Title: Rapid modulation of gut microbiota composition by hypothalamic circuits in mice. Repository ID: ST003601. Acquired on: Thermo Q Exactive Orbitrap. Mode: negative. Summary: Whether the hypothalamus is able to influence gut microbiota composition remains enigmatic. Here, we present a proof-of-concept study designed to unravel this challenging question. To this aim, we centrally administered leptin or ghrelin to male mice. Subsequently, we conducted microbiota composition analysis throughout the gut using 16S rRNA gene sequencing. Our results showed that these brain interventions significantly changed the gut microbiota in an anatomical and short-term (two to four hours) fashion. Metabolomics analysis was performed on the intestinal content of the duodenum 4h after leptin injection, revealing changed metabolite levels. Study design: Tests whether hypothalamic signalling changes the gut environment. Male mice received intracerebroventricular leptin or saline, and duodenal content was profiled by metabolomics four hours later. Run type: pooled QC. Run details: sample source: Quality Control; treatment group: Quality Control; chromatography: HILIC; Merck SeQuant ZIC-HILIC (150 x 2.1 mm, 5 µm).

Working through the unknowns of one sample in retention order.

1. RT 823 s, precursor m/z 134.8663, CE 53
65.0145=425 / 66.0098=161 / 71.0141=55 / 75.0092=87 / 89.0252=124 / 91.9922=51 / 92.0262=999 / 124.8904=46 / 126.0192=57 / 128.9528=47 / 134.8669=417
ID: Unassigned. The spectrum may be mixed.

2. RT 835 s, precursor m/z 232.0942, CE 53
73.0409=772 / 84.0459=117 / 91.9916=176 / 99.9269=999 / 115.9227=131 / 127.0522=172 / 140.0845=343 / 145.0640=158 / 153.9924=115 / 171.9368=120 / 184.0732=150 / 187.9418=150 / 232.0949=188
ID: Low-mass fragments fit 84.0459 C4H6NO-, 73.0409 C2H5N2O-. The spectrum may be mixed.

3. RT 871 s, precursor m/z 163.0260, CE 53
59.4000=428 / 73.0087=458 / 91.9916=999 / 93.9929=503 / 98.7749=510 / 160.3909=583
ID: Tentative composition C6H3N4O2-. The spectrum may be mixed.

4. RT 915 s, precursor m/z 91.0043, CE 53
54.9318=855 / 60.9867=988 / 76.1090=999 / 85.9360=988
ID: Likely inorganic or metal-containing ion.

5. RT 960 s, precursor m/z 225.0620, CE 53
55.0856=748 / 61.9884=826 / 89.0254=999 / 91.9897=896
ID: Tentative composition C7H13O8-. This ion alone may not settle the call.
Annotated peaks: 89.0254 C3H5O3-

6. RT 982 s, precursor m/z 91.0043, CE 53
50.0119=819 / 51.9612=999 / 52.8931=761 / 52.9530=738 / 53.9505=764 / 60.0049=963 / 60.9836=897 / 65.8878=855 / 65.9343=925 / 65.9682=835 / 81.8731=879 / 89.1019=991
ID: Likely inorganic or metal-containing ion.

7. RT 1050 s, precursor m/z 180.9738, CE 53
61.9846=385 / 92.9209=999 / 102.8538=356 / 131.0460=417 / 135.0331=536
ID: Likely inorganic or metal-containing ion.

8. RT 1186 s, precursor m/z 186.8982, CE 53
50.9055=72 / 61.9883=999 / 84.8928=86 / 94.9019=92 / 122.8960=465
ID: Likely inorganic or metal-containing ion.

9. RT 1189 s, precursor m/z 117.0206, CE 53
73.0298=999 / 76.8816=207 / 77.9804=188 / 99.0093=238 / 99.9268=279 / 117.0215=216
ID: Neutral losses: H2O to 99.0093, CO2 to 73.0298. Low-mass fragments fit 99.0093 C4H3O3-, 73.0298 C3H5O2-.

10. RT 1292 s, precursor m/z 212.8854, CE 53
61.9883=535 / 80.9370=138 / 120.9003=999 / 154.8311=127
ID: Likely inorganic or metal-containing ion.

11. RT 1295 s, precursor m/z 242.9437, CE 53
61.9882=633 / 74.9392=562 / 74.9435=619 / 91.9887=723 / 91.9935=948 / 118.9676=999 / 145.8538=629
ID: Likely inorganic or metal-containing ion. A better scan would help confirm this.

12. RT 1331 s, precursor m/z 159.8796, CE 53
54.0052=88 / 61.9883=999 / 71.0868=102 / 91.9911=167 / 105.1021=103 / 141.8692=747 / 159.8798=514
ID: Neutral losses: H2O to 141.8692.

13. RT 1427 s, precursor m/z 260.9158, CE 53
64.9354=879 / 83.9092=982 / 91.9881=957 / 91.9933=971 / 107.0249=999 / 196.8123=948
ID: Likely inorganic or metal-containing ion.

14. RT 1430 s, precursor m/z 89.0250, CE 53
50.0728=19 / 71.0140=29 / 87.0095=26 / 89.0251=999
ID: Tentative composition C3H5O3-.

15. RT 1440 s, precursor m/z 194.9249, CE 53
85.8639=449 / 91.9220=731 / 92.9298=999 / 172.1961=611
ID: Likely inorganic or metal-containing ion.

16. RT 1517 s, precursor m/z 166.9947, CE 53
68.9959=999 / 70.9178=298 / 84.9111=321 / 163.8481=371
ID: Likely inorganic or metal-containing ion.

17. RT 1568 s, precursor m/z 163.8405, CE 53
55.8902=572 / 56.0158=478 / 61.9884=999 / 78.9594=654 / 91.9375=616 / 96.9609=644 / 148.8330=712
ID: Likely inorganic or metal-containing ion. The spectrum may be mixed.

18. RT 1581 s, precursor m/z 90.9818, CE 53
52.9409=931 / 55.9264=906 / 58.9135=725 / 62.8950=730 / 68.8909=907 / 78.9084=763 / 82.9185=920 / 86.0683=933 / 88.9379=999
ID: Likely inorganic or metal-containing ion. The spectrum may be mixed.

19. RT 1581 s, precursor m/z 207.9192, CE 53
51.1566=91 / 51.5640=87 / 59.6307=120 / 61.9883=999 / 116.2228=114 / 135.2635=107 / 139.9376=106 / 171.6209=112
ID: Likely inorganic or metal-containing ion. A better scan would help confirm this.

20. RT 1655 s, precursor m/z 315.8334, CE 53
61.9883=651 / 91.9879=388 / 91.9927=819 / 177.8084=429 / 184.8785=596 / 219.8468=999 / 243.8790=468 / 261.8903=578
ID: Likely inorganic or metal-containing ion.

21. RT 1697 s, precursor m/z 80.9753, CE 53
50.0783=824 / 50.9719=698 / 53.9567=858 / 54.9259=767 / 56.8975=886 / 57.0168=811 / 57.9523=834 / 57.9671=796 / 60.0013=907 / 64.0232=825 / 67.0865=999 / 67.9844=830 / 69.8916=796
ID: Likely inorganic or metal-containing ion.

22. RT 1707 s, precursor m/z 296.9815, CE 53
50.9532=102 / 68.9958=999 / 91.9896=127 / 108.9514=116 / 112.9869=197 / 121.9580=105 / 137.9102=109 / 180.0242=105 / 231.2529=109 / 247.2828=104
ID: Composition C5H4F6NaO6-; not identified further. This ion alone may not settle the call.

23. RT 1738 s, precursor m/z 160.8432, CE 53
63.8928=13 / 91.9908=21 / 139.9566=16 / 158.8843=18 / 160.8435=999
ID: Likely inorganic or metal-containing ion.

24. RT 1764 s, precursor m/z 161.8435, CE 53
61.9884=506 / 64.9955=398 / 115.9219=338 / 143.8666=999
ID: Likely inorganic or metal-containing ion. A better scan would help confirm this. The spectrum may be mixed.

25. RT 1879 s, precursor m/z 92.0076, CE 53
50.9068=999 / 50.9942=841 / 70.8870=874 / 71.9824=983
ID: Likely inorganic or metal-containing ion.

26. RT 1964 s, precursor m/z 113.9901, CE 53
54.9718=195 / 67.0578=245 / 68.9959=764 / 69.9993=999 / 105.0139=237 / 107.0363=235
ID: Neutral losses: CO2 to 69.9993.
